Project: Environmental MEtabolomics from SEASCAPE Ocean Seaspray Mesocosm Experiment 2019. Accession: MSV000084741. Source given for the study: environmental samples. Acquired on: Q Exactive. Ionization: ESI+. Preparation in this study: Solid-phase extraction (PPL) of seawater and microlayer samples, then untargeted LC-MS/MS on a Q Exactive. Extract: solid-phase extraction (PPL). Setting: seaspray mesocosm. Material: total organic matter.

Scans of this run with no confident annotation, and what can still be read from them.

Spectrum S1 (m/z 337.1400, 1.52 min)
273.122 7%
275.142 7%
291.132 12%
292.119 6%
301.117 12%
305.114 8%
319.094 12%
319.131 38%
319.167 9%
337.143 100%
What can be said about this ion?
Losses from the precursor: CH4O to 305.114, CH3NO to 292.119.

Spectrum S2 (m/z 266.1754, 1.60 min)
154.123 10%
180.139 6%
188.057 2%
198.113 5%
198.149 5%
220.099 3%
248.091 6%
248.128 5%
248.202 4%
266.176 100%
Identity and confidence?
Best ion formula, uncertain: C15H24NO3+.

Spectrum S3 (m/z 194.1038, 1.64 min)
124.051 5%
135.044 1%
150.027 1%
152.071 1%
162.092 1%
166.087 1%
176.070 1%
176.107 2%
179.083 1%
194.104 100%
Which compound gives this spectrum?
Best ion formula, uncertain: C8H12N5O+.

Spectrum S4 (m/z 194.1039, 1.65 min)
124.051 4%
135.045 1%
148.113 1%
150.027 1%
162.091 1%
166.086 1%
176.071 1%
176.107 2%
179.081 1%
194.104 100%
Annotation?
Best ion formula, uncertain: C8H12N5O+.

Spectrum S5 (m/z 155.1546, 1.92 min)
73.076 12% <C3H9N2+>
83.085 1% <C6H11+>
95.049 2%
97.065 1%
99.044 1%
109.064 2%
113.059 1%
137.059 1%
153.070 1%
155.154 100% <C9H19N2+ precursor>
Annotation?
C9H19N2+; most likely C9H18N2 as [M+H]+. No structure assigned. (p = 0.76).
Candidates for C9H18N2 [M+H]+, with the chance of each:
- N'-cyclohexyl-N,N-dimethylmethanimidamide, CN(C)C=NC1CCCCC1, p=0.07
- N'-cyclohexylpropanimidamide, CCC(N)=NC1CCCCC1, p=0.03
- not listed, p=0.90

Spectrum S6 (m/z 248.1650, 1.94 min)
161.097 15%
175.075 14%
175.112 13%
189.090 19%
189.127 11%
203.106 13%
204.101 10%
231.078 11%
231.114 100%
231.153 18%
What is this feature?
Best ion formula, uncertain: C15H22NO2+. This ion alone may not settle the call. Some main peaks are unassigned, so the spectrum may be mixed.

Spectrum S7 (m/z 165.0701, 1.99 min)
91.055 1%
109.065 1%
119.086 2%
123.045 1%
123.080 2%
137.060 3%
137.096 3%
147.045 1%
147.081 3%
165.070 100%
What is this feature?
Not annotated.

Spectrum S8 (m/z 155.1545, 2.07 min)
73.076 11% <C3H9N2+>
81.070 1% <C6H9+>
83.085 1% <C6H11+>
95.049 1%
99.044 1%
109.065 2%
113.060 1%
137.060 1%
153.071 1%
155.155 100% <C9H19N2+ precursor>
What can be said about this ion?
C9H19N2+; most likely C9H18N2 as [M+H]+. No structure assigned. (p = 0.76).
Candidates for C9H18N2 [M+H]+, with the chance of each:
- N'-cyclohexyl-N,N-dimethylmethanimidamide, CN(C)C=NC1CCCCC1, p=0.07
- N'-cyclohexylpropanimidamide, CCC(N)=NC1CCCCC1, p=0.03
- not listed, p=0.90

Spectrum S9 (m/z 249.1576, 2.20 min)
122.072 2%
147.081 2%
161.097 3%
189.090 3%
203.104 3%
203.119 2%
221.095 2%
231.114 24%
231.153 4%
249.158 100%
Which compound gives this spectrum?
Ion formula C12H22N2NaO2+; adduct and structure open. This ion alone may not settle the call.

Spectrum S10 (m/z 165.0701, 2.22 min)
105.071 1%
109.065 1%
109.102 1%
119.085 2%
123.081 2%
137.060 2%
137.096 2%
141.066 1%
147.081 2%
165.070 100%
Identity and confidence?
Unassigned.

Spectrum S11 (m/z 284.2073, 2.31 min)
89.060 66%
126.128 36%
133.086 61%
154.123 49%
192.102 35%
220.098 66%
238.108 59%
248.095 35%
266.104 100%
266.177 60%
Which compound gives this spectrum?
Ion formula C12H30NO6+; adduct and structure open. This scan alone may not settle the call.

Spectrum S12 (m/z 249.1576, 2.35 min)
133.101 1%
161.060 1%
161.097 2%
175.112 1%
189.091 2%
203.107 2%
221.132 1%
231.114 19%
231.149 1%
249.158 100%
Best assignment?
Ion formula C12H22N2NaO2+; adduct and structure open. This ion alone may not settle the call.

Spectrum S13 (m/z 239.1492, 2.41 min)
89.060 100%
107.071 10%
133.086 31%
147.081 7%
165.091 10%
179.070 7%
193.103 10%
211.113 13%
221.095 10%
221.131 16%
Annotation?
Tentative formulas, best first: C10H23O6+ (38% of fragment height). By mass alone: 133.086 C6H13O3+, 107.071 C4H11O3+, 89.060 C4H9O2+. Possible markers: 133.086 (polyethylene glycol unit), 89.060 (polyethylene glycol unit).

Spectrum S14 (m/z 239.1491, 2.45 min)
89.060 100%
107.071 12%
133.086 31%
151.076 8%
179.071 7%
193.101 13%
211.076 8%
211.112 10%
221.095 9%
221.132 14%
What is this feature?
Tentative formulas, best first: C10H23O6+ (33% of fragment height). By mass alone: 133.086 C6H13O3+, 107.071 C4H11O3+, 89.060 C4H9O2+. Possible markers: 133.086 (polyethylene glycol unit), 89.060 (polyethylene glycol unit).

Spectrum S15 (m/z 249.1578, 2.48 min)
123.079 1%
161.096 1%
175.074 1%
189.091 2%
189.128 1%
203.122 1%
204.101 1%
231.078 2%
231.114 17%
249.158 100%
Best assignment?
Ion formula C12H22N2NaO2+; adduct and structure open. This ion alone may not settle the call.

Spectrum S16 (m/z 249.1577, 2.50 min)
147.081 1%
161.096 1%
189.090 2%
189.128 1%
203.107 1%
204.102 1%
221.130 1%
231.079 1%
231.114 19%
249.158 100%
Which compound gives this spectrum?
Ion formula C12H22N2NaO2+; adduct and structure open. This ion alone may not settle the call.

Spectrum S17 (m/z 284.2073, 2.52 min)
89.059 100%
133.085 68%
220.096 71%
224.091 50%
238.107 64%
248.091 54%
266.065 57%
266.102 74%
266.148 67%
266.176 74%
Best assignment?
Ion formula C12H30NO6+; adduct and structure open. This scan alone may not settle the call.

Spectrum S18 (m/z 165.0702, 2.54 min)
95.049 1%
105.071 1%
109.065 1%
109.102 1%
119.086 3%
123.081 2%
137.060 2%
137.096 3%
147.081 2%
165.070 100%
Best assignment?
Unknown.

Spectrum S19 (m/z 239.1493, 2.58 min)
89.060 100% <C4H9O2+>
107.070 10% <C4H11O3+>
133.086 34% <C6H13O3+>
147.081 5%
179.108 6%
193.099 7%
195.117 5%
211.111 10%
221.096 9%
221.132 9%
What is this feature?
[M+H]+ of C10H22O6; a weak lead is pentaethylene glycol, OCCOCCOCCOCCOCCO or something close to it. (p = 0.58).
Candidates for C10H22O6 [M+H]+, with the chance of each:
- pentaethylene glycol, OCCOCCOCCOCCOCCO, p=0.43
- not listed, p=0.57

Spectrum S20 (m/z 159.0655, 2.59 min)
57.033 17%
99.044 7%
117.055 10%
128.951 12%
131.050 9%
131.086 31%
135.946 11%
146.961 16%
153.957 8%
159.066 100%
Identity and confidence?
C7H11O4+; most likely C7H10O4 as [M+H]+. No structure assigned.

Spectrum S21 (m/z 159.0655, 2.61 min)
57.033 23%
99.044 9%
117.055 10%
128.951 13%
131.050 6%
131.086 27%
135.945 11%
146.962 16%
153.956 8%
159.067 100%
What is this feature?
C7H11O4+; most likely C7H10O4 as [M+H]+. No structure assigned.

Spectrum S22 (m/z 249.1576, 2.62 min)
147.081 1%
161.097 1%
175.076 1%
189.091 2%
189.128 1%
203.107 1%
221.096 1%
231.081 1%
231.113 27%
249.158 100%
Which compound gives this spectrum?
Ion formula C12H22N2NaO2+; adduct and structure open. This ion alone may not settle the call.

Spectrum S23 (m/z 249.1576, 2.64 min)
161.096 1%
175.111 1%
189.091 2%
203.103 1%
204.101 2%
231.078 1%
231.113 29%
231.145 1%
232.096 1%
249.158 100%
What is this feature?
Ion formula C12H22N2NaO2+; adduct and structure open. This ion alone may not settle the call.

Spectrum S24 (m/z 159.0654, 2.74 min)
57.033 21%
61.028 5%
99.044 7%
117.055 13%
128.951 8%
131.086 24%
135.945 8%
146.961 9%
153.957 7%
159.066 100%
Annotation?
C7H11O4+; most likely C7H10O4 as [M+H]+. No structure assigned.

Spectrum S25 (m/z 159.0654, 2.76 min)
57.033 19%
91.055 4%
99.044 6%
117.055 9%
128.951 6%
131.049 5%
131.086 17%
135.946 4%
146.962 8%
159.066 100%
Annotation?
C7H11O4+; most likely C7H10O4 as [M+H]+. No structure assigned.

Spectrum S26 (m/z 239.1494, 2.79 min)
89.060 100% <C4H9O2+ from *CCOCCO>
107.070 9% <C4H11O3+ from *OCCOCCO>
130.086 2%
133.086 35% <C6H13O3+ from *CCOCCOCCO>
151.097 3%
177.112 2%
193.085 3%
193.100 2%
221.093 3%
221.129 3%
What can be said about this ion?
[M+H]+ of C10H22O6, probably pentaethylene glycol, OCCOCCOCCOCCOCCO. Likely class: Organooxygen compounds. (p = 0.88).
Candidates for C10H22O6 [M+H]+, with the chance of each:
- pentaethylene glycol, OCCOCCOCCOCCOCCO, p=0.88
- not listed, p=0.12

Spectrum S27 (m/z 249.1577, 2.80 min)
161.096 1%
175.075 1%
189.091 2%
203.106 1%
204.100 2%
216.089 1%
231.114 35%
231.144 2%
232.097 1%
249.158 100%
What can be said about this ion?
Ion formula C12H22N2NaO2+; adduct and structure open. This ion alone may not settle the call.

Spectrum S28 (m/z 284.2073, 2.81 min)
89.060 100% <C4H9O2+>
133.086 93% <C6H13O3+>
220.097 13%
238.108 14%
239.149 31% <C10H23O6+>
248.093 11%
248.165 11%
266.104 27%
266.150 13%
266.175 24%
What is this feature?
C12H30NO6+; most likely C12H26O6 as [M+NH4]+. No structure assigned. Likely class: Organooxygen compounds. (p = 0.89).
Candidates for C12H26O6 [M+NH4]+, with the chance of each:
- 3,6,9,12,15-Pentaoxaheptadecan-1-ol, CCOCCOCCOCCOCCOCCO, p=0.41
- not listed, p=0.59

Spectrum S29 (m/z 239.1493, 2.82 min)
89.060 100% <C4H9O2+ from *CCOCCO>
107.070 8% <C4H11O3+ from *OCCOCCO>
130.086 2%
133.086 32% <C6H13O3+ from *CCOCCOCCO>
151.096 2%
179.070 2%
193.085 2%
193.099 2%
211.113 3%
What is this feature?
[M+H]+ of C10H22O6, probably pentaethylene glycol, OCCOCCOCCOCCOCCO. Likely class: Organooxygen compounds. (p = 0.88).
Candidates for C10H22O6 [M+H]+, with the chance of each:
- pentaethylene glycol, OCCOCCOCCOCCOCCO, p=0.88
- not listed, p=0.12

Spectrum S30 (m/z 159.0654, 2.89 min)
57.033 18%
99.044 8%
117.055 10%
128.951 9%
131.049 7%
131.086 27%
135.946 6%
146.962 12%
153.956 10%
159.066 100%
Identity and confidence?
C7H11O4+; most likely C7H10O4 as [M+H]+. No structure assigned.

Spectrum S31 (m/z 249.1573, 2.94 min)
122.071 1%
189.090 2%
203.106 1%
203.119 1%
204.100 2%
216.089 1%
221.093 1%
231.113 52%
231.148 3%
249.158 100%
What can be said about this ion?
Ion formula C12H22N2NaO2+; adduct and structure open. This ion alone may not settle the call.

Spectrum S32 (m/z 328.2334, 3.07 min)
89.060 100% <C4H9O2+>
121.052 13%
133.086 79% <C6H13O3+>
158.118 21% <C8H16NO2+>
183.924 17%
264.125 26%
268.155 18%
292.121 24%
292.158 18%
310.132 36%
What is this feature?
Best ion formula, uncertain: C14H34NO7+. Likely class: Organooxygen compounds. This scan alone may not settle the call. (p = 0.88)

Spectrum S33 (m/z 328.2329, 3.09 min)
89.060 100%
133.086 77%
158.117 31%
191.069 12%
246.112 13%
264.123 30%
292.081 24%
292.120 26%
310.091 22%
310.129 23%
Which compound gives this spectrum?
Best ion formula, uncertain: C14H34NO7+. This scan alone may not settle the call.

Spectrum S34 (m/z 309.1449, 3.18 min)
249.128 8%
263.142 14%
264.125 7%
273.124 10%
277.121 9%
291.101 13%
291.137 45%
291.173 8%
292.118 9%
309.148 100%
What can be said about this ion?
Losses from the precursor: NH3 to 292.118, 2 H2O to 273.124.
